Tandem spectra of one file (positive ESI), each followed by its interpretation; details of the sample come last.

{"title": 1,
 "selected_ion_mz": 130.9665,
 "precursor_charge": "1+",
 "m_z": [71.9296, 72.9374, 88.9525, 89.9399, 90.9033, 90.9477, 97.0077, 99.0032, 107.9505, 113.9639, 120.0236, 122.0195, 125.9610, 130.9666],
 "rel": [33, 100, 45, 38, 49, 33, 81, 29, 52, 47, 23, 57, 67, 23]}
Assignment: Probably not a sample metabolite as such: iron adduct ion, FeC2H5NO2+. tR 230 s.

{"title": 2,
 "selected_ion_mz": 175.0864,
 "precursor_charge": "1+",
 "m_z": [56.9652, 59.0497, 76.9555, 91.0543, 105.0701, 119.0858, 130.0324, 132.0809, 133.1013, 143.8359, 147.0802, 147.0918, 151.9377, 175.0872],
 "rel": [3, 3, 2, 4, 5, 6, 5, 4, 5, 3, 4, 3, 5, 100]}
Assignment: C10H11N2O+; most likely C10H10N2O as [M+H]+. No structure assigned. tR 233 s.

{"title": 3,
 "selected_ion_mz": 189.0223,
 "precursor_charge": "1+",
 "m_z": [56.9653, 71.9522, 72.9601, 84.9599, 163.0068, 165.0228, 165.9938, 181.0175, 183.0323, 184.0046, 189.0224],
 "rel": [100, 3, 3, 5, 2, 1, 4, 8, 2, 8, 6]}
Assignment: Likely inorganic or metal-containing ion. A better scan would help confirm this. tR 219 s.

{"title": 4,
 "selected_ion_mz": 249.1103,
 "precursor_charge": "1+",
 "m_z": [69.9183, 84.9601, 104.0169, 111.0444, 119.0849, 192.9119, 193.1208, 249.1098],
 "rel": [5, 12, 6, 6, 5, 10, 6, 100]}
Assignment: Best ion formula, uncertain: C12H18NaO4+. Another ion of the same compound would help confirm this. tR 233 s.

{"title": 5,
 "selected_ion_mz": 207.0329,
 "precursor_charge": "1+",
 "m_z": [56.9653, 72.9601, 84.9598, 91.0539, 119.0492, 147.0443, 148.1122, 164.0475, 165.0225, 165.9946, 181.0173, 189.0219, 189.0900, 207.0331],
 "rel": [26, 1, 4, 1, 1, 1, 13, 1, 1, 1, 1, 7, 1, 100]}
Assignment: Probably not a sample metabolite as such: calcium adduct ion, CaC9H11O3+. tR 219 s.

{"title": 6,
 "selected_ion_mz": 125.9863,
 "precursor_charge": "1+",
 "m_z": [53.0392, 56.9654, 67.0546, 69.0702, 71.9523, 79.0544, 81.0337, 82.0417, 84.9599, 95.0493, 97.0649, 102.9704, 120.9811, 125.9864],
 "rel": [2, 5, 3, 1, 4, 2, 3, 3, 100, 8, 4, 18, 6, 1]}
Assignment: Probably not a sample metabolite as such: calcium adduct ion, CaC3H4NO2+. tR 249 s.

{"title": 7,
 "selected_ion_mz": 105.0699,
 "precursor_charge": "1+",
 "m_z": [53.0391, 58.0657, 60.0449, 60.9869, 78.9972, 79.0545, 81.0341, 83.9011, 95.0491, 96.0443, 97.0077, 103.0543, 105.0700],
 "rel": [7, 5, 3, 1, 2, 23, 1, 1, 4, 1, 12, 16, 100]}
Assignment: Composition C8H9+; not identified further. tR 220 s.

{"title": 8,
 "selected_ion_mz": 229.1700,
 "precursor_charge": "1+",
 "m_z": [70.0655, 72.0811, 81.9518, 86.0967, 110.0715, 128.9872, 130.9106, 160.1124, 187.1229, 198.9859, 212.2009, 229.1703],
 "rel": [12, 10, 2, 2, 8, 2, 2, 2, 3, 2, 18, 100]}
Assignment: Best ion formula, uncertain: C15H21N2+. tR 229 s.
Peak assignments: 229.1703: C15H21N2+ precursor | 187.1229: C12H15N2+ (C3H6 lost) | 160.1124: C11H14N+ (C4H7N lost) | 86.0967: C5H12N+ | 72.0811: C4H10N+ | 70.0655: C4H8N+

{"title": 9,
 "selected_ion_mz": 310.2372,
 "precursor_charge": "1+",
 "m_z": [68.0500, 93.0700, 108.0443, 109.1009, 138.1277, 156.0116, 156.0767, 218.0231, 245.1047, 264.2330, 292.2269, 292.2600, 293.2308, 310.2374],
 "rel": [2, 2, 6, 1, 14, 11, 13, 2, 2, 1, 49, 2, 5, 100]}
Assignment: Composition C18H32NO3+; not identified further. A better scan would help confirm this. tR 227 s.
Peak assignments: 310.2374: C18H32NO3+ precursor | 292.2269: C18H30NO2+ (H2O lost) | 138.1277: C9H16N+ | 108.0443: C6H6NO+

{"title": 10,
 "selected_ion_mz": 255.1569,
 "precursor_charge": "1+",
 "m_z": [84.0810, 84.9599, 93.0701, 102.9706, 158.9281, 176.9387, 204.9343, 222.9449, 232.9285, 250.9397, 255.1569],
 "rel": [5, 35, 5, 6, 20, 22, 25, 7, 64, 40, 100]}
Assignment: Likely inorganic or metal-containing ion. tR 243 s.

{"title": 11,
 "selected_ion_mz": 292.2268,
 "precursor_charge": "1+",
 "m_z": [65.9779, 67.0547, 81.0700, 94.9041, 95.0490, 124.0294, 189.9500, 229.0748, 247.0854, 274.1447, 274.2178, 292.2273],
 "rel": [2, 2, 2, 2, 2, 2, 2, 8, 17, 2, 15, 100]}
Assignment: Composition C18H30NO2+; not identified further. A better scan would help confirm this. tR 236 s.

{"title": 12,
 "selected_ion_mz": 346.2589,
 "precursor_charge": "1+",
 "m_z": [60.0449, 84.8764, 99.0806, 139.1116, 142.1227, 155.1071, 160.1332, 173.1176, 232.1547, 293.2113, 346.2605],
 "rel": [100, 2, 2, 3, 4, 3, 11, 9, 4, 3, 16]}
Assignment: Best ion formula, uncertain: C18H36NO5+. A better scan would help confirm this. tR 227 s.
Peak assignments: 346.2605: C18H36NO5+ precursor | 173.1176: C9H17O3+ | 160.1332: C8H18NO2+ | 142.1227: C8H16NO+ | 60.0449: C2H6NO+

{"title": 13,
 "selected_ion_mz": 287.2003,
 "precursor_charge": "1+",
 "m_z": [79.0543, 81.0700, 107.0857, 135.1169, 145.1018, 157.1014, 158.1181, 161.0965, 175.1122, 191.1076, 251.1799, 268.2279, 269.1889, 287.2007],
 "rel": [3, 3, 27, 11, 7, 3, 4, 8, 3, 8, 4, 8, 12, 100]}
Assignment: C19H27O2+; most likely C19H26O2 as [M+H]+. No structure assigned. tR 244 s.
Possible structures for C19H26O2 [M+H]+ (probability): CC12CCC3C(CCC4CCCCC43C)C1=CC(=O)C2=O, p=8% | CC12CCC3C(CCC4=CCCCC43C)C1C(=O)C(=O)C2, p=6% | CC12CCCC1C1C(=O)C=C3CCCC(=O)C3(C)C1CC2, p=4% | CC12CC(=O)C3C(CCC4CC=CCC43C)C1CCC2=O, p=3% | none of these, p=79%
Peak assignments: 287.2007: C19H27O2+ precursor | 251.1799: C19H23+ (2 H2O lost) | 191.1076: C12H15O2+ (C7H12 lost) | 175.1122: C12H15O+ | 161.0965: C11H13O+ | 157.1014: C12H13+ | 145.1018: C11H13+ | 135.1169: C10H15+ | 107.0857: C8H11+ | 81.0700: C6H9+ | 79.0543: C6H7+

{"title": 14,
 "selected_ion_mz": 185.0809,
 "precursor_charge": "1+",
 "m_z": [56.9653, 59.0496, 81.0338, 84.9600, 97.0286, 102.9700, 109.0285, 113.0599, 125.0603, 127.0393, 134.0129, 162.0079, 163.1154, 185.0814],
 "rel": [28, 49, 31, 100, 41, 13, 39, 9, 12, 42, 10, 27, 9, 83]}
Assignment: Composition C9H13O4+; not identified further. tR 248 s.
Peak assignments: 185.0814: C9H13O4+ precursor | 127.0393: C6H7O3+ (C3H6O lost) | 125.0603: C7H9O2+ (C2H4O2 lost) | 113.0599: C6H9O2+ (C3H4O2 lost) | 109.0285: C6H5O2+ (C3H8O2 lost) | 97.0286: C5H5O2+ (C4H8O2 lost) | 81.0338: C5H5O+ | 59.0496: C3H7O+

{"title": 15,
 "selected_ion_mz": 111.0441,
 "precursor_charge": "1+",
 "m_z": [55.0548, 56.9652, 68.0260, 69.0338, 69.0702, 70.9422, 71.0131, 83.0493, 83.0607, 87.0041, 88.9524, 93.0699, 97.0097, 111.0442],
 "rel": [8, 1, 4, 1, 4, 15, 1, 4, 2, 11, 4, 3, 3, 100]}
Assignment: C6H7O2+; most likely C6H6O2 as [M+H]+. No structure assigned. tR 221 s.

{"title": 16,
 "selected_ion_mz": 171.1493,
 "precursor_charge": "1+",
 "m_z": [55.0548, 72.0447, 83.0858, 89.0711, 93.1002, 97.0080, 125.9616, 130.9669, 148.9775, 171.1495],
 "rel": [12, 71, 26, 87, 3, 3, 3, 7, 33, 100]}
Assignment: C9H19N2O+; most likely C9H18N2O as [M+H]+. No structure assigned. tR 214 s.
Possible structures for C9H18N2O [M+H]+ (probability): 3-Cyclohexyl-1,1-dimethylurea, CN(C)C(=O)NC1CCCCC1, p=14% | none of these, p=86%
Peak assignments: 171.1495: C9H19N2O+ precursor | 89.0711: C3H9N2O+ (C6H10 lost) | 83.0858: C6H11+ (C3H8N2O lost) | 72.0447: C3H6NO+ (C6H13N lost) | 55.0548: C4H7+

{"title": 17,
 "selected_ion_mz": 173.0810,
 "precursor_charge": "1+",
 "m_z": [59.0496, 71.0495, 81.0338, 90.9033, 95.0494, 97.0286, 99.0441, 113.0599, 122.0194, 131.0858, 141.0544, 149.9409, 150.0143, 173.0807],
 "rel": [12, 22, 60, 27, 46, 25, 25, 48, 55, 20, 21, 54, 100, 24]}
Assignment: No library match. Formula: undetermined. Neutral losses: CH4O to 141.0544, C2H4O2 to 113.0599. Small ions: 113.0599 C6H9O2+, 99.0441 C5H7O2+, 97.0286 C5H5O2+, 95.0494 C6H7O+, 81.0338 C5H5O+, 71.0495 C4H7O+, 59.0496 C3H7O+. tR 238 s.

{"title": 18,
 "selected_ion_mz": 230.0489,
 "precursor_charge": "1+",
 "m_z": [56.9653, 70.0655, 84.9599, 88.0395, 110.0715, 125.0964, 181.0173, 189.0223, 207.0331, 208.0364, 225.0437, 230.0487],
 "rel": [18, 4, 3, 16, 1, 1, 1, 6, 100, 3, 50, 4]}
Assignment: Likely siloxane background ion. tR 219 s.

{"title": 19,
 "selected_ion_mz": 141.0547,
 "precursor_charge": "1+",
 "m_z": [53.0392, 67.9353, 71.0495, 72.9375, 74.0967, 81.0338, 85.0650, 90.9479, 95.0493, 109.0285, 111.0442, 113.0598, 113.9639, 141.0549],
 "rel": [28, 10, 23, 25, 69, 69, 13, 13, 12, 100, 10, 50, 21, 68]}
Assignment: C7H9O3+; most likely C7H8O3 as [M+H]+. No structure assigned. tR 241 s.
Peak assignments: 141.0549: C7H9O3+ precursor | 113.0598: C6H9O2+ (CO lost) | 111.0442: C6H7O2+ (CH2O lost) | 109.0285: C6H5O2+ (CH4O lost) | 95.0493: C6H7O+ (CH2O2 lost) | 85.0650: C5H9O+ (C2O2 lost) | 81.0338: C5H5O+ (C2H4O2 lost) | 71.0495: C4H7O+ (C3H2O2 lost) | 53.0392: C4H5+ (C3H4O3 lost)

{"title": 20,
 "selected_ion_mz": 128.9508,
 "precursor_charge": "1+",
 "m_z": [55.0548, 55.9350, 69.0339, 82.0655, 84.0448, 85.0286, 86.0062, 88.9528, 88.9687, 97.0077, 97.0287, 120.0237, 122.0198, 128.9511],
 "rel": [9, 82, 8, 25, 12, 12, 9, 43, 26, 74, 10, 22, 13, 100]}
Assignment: Likely inorganic or metal-containing ion. tR 233 s.

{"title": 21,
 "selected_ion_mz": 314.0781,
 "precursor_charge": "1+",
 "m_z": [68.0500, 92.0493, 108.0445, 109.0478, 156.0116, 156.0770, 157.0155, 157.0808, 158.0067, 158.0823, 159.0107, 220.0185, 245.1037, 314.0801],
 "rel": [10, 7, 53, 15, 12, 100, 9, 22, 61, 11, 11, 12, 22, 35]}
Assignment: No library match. Formula: undetermined. Small ions: 156.0770 C6H10N3O2+, 108.0445 C6H6NO+, 92.0493 C6H6N+, 68.0500 C4H6N+. tR 218 s.

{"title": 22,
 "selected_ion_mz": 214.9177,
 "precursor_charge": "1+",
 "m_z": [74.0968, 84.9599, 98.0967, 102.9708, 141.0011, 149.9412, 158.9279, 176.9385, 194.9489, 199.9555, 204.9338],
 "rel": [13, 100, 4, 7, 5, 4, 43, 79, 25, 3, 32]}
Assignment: Likely inorganic or metal-containing ion. tR 246 s.

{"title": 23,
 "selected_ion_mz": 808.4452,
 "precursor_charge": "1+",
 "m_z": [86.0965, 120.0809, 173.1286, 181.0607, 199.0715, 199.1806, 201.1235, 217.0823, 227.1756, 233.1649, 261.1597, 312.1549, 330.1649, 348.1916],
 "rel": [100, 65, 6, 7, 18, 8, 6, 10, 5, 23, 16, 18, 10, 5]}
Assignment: C38H62N7O12+; most likely C38H61N7O12 as [M+H]+. No structure assigned. tR 225 s.
Peak assignments: 348.1916: C18H26N3O4+ | 312.1549: C14H22N3O5+ | 261.1597: C15H21N2O2+ | 233.1649: C14H21N2O+ | 227.1756: C12H23N2O2+ | 217.0823: C8H13N2O5+ | 201.1235: C9H17N2O3+ | 199.1806: C11H23N2O+ | 199.0715: C8H11N2O4+ | 181.0607: C8H9N2O3+ | 173.1286: C8H17N2O2+ | 120.0809: C8H10N+ | 86.0965: C5H12N+

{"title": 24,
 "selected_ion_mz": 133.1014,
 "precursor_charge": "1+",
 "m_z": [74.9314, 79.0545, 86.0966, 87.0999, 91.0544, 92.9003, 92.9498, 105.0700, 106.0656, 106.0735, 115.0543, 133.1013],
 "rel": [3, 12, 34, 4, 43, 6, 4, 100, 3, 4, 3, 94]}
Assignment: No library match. Formula: undetermined. Neutral losses: C2H4 to 105.0700, C3H6 to 91.0544. Small ions: 105.0700 C8H9+, 91.0544 C7H7+, 79.0545 C6H7+. Commonly read as 91.0544 (benzyl or tropylium), though other structures fit. tR 241 s.

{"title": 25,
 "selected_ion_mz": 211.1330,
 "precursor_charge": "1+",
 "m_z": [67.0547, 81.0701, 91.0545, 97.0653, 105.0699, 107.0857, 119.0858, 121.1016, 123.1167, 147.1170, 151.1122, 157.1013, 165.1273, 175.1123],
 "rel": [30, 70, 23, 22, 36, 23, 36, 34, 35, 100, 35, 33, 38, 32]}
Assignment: A weak lead: FA 12:2;O2, C12H20O4, [M+H-H2O]+. tR 242 s.
Peak assignments: 175.1123: C12H15O+ (2 H2O lost) | 165.1273: C11H17O+ (CH2O2 lost) | 157.1013: C12H13+ (3 H2O lost) | 151.1122: C10H15O+ (C2H4O2 lost) | 147.1170: C11H15+ (CH2O2 + H2O lost) | 123.1167: C9H15+ (C3H4O3 lost) | 121.1016: C9H13+ (C3H6O3 lost) | 119.0858: C9H11+ (C3H8O3 lost) | 107.0857: C8H11+ | 105.0699: C8H9+ | 97.0653: C6H9O+ | 91.0545: C7H7+ | 81.0701: C6H9+ | 67.0547: C5H7+

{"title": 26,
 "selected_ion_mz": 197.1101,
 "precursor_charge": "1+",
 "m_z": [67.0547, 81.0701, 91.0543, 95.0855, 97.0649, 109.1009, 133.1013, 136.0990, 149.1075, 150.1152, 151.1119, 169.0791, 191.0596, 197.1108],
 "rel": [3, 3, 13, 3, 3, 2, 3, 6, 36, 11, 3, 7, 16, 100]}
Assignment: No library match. Formula: undetermined. Neutral losses: C2H4 to 169.0791, CH4S to 149.1075. Small ions: 149.1075 C9H13N2+, 133.1013 C10H13+, 109.1009 C8H13+, 95.0855 C7H11+, 91.0543 C7H7+, 81.0701 C6H9+, 67.0547 C5H7+. Commonly read as 91.0543 (benzyl or tropylium), though other structures fit. tR 214 s.

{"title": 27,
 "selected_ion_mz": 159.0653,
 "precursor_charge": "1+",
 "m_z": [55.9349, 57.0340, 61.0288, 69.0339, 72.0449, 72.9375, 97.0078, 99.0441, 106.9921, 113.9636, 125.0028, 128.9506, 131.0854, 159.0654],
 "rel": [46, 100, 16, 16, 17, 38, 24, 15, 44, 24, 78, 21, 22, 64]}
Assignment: Composition C7H11O4+; not identified further. A better scan would help confirm this. tR 231 s.

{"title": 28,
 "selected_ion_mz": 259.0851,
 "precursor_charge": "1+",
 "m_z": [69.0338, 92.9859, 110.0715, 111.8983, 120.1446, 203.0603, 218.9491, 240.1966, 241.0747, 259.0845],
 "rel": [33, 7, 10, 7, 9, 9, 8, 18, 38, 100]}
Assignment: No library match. Formula: undetermined. Neutral losses: H2O to 241.0747. Small ions: 110.0715 C5H8N3+, 69.0338 C4H5O+. Commonly read as 110.0715 (histidine immonium), though other structures fit. tR 223 s.

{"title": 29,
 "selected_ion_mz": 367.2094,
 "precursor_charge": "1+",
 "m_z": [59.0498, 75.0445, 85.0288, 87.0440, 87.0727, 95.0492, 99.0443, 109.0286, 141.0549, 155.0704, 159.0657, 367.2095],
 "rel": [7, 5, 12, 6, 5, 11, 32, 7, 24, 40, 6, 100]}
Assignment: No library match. Formula candidates: C18H32NaO6+ (score 0.22, explains 94%). Small ions: 155.0704 C8H11O3+, 141.0549 C7H9O3+, 109.0286 C6H5O2+, 99.0443 C5H7O2+, 95.0492 C6H7O+, 87.0440 C4H7O2+, 85.0288 C4H5O2+, 75.0445 C3H7O2+, 59.0498 C3H7O+. tR 243 s.

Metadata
Species: Homo sapiens
MS platform: Q Exactive
Extract: 80% methanol
Material: saliva
Time: 10:00 h
Data set: SEED - Saliva Dataset
